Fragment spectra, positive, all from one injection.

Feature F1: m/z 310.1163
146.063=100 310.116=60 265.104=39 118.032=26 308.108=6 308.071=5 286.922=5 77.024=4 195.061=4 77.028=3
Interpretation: Composition C15H17N3NaO3+; not identified further. This ion alone may not settle the call. Some main peaks are unassigned, so the spectrum may be mixed. Elutes at 3.7 min.

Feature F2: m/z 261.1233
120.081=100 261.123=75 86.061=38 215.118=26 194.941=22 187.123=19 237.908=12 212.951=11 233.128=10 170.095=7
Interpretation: C14H17N2O3+; most likely C14H16N2O3 as [M+H]+. No structure assigned. Likely class: Carboxylic acids and derivatives. A better scan would help confirm this. Confidence 0.92. Elutes at 3.1 min.
Peaks:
261.123 precursor
233.128 C13H17N2O2+ (CO lost)
215.118 C13H15N2O+ (CH2O2 lost)
187.123 C12H15N2+ (C2H2O3 lost)
120.081 C8H10N+ (C6H7NO3 lost)
86.061 C4H8NO+ (C10H9NO2 lost)
Structure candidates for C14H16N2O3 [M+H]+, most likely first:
cyclo(-L-Phe-D-6-Hyp), O=C1C(Cc2ccccc2)N=C(O)C2(O)CCCN12 (0.23)
cyclo(Phe-4-Hyp), O=C1C(Cc2ccccc2)N=C(O)C2CC(O)CN12 (0.20)
3S-hydroxylcyclo(S-Pro-S-Phe), O=C1NC(Cc2ccccc2)C(=O)N2C(O)CCC12 (0.03)
none of these (0.54)

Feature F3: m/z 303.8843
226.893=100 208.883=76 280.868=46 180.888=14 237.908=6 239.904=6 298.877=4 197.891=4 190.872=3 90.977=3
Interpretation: Reads as inorganic or metal-containing ion. Confidence 0.80. Elutes at 3.1 min.

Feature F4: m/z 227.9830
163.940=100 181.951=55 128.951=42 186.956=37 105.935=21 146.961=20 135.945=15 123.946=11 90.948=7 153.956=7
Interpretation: Reads as inorganic or metal-containing ion. Confidence 0.80. Elutes at 2.9 min.

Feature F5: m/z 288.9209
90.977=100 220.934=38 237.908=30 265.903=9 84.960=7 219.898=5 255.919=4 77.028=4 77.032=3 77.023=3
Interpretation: Reads as inorganic or metal-containing ion. Confidence 0.80. Elutes at 3.2 min.

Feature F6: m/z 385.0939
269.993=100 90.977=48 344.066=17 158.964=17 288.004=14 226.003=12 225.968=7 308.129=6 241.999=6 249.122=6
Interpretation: Probably not a sample metabolite as such: iron adduct ion, FeC16H25O7+. Confidence 0.58. Elutes at 2.9 min.

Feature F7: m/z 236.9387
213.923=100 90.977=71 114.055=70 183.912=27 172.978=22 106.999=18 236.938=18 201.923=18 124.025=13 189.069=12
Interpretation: Reads as inorganic or metal-containing ion. Confidence 0.80. Elutes at 3.3 min.

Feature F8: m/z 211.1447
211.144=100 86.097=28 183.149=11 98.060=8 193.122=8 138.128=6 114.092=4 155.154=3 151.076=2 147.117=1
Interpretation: Tentatively Cyclo(proline-leucine), CC(C)CC1NC(=O)C2CCCN2C1=O or a related isomer (C11H18N2O2, [M+H]+). Likely class: Carboxylic acids and derivatives. Confidence 0.63. Elutes at 3.6 min.
Peaks:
211.144 precursor
183.149 C10H19N2O+ (CO lost)
155.154 C9H19N2+ (C2O2 lost)
151.076 C9H11O2+ (C2H8N2 lost)
138.128 C9H16N+ (C2H3NO2 lost)
114.092 C6H12NO+ (C5H7NO lost)
98.060 C5H8NO+ (C6H11NO lost)
86.097 C5H12N+ (C6H7NO2 lost)
Structure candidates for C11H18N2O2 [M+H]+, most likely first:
Cyclo(proline-leucine), CC(C)CC1NC(=O)C2CCCN2C1=O (0.22)
CCCCC1NC(=O)C2CCCN2C1=O (0.06)
none of these (0.72)

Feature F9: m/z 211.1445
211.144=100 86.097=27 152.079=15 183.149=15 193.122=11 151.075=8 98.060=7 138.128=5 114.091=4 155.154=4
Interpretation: Tentatively Cyclo(proline-leucine), CC(C)CC1NC(=O)C2CCCN2C1=O or a related isomer (C11H18N2O2, [M+H]+). Likely class: Carboxylic acids and derivatives. Confidence 0.61. Elutes at 3.2 min.
Peaks:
211.144 precursor
183.149 C10H19N2O+ (CO lost)
155.154 C9H19N2+ (C2O2 lost)
151.075 C9H11O2+ (C2H8N2 lost)
138.128 C9H16N+ (C2H3NO2 lost)
114.091 C6H12NO+ (C5H7NO lost)
98.060 C5H8NO+ (C6H11NO lost)
86.097 C5H12N+ (C6H7NO2 lost)
Structure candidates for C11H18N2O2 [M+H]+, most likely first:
Cyclo(proline-leucine), CC(C)CC1NC(=O)C2CCCN2C1=O (0.22)
CCCCC1NC(=O)C2CCCN2C1=O (0.06)
none of these (0.72)

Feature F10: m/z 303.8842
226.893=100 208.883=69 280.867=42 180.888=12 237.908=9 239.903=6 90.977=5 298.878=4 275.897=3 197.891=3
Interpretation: Reads as inorganic or metal-containing ion. Confidence 0.80. Elutes at 3.7 min.

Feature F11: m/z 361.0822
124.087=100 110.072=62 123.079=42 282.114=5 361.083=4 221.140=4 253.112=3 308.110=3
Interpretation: Low-mass fragments fit 124.087 C6H10N3+, 110.072 C5H8N3+. No formula scored well. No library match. Elutes at 3.2 min.

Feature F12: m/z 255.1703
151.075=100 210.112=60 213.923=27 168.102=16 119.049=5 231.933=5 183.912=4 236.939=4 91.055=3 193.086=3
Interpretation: C13H23N2O3+; most likely C13H19NO3 as [M+NH4]+. No structure assigned. Confidence 0.86. Elutes at 3.1 min.
Peaks:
210.112 C11H16NO3+ (C2H7N lost)
168.102 C9H14NO2+ (C4H9NO lost)
151.075 C9H11O2+ (C4H12N2O lost)
119.049 C8H7O+ (C5H16N2O2 lost)
Structure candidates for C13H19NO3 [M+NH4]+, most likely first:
CCCC(=O)NCCc1ccc(O)c(OC)c1 (in silico) (0.15)
COc1cc(CCNC(=O)C(C)C)ccc1O (in silico) (0.06)
none of these (0.79)

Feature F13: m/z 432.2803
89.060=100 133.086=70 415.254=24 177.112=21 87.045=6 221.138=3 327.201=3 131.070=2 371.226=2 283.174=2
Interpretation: [M+NH4]+ of C18H38O10, probably Nonaethylene glycol, OCCOCCOCCOCCOCCOCCOCCOCCOCCO. Likely class: Organooxygen compounds. Confidence 0.88. Elutes at 3.2 min.
Peaks:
415.254 C18H39O10+ (NH3 lost)
177.112 C8H17O4+ (piece *CCOCCOCCOCCO)
133.086 C6H13O3+ (piece *CCOCCOCCO)
89.060 C4H9O2+ (piece *CCOCCO)
87.045 C4H7O2+
Structure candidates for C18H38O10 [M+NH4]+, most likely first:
Nonaethylene glycol, OCCOCCOCCOCCOCCOCCOCCOCCOCCO (0.88)
none of these (0.12)

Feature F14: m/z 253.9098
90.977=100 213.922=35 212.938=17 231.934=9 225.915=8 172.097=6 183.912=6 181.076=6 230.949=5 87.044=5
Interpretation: Reads as inorganic or metal-containing ion. Confidence 0.80. Elutes at 3.2 min.

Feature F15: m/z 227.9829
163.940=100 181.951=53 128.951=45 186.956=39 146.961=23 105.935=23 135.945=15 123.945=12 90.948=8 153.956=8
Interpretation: Reads as inorganic or metal-containing ion. Confidence 0.80. Elutes at 3.7 min.

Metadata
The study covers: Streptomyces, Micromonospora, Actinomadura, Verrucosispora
Acquired on: Q Exactive
Time: 7 days
Strain: PTE-050
Extract: ethyl acetate
Method: Q Exactive, C18, positive mode
Medium: medium A1
Material: bacterial culture crude extract
Title: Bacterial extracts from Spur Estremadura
